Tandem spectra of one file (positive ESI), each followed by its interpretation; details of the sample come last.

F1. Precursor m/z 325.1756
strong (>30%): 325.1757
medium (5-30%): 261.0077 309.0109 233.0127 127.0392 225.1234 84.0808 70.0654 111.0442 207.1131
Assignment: Tentative composition C16H25N2O5+. A better scan would help confirm this. (p = 0.82). Observed at 116 s.
Peak formulas, by exact mass: 325.1757: precursor; 225.1234: C11H17N2O3+ (C5H8O2 lost); 207.1131: C11H15N2O2+ (C5H10O3 lost); 127.0392: C6H7O3+ (C10H18N2O2 lost); 111.0442: C6H7O2+; 84.0808: C5H10N+; 70.0654: C4H8N+

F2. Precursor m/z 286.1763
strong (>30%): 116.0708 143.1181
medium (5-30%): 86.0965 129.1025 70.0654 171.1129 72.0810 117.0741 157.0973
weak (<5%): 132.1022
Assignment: Tentatively Gly-Ile-Pro, CCC(C)C(NC(=O)CN)C(=O)N1CCCC1C(=O)O or a related isomer (C13H23N3O4, [M+H]+). Likely class: Carboxylic acids and derivatives. (p = 0.51). Observed at 117 s.
Peak formulas, by exact mass: 171.1129: C8H15N2O2+ (C5H9NO2 lost); 157.0973: C7H13N2O2+ (C6H11NO2 lost); 143.1181: C7H15N2O+ (C6H9NO3 lost); 132.1022: C6H14NO2+ (C7H10N2O2 lost); 129.1025: C6H13N2O+ (C7H11NO3 lost); 116.0708: C5H10NO2+ (C8H14N2O2 lost); 86.0965: C5H12N+; 72.0810: C4H10N+; 70.0654: C4H8N+
Possible structures for C13H23N3O4 [M+H]+ (probability): 0.51 Gly-Ile-Pro, CCC(C)C(NC(=O)CN)C(=O)N1CCCC1C(=O)O; 0.07 Gly-Leu-Pro, CC(C)CC(NC(=O)CN)C(=O)N1CCCC1C(=O)O; 0.42 other

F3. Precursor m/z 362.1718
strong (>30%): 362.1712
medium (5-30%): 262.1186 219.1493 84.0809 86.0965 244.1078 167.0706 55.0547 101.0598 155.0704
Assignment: Fragments with one fitting formula: 167.0706 C9H11O3+, 155.0704 C8H11O3+, 101.0598 C5H9O2+, 86.0965 C5H12N+, 84.0809 C5H10N+, 55.0547 C4H7+. Often a marker: 86.0965 (leucine or isoleucine immonium), 84.0809 (lysine or pipecolate immonium); isomers are possible. Tentative formulas, best first: C18H24N3O5+ (score 0.13, explains 96%). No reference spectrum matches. Observed at 118 s.
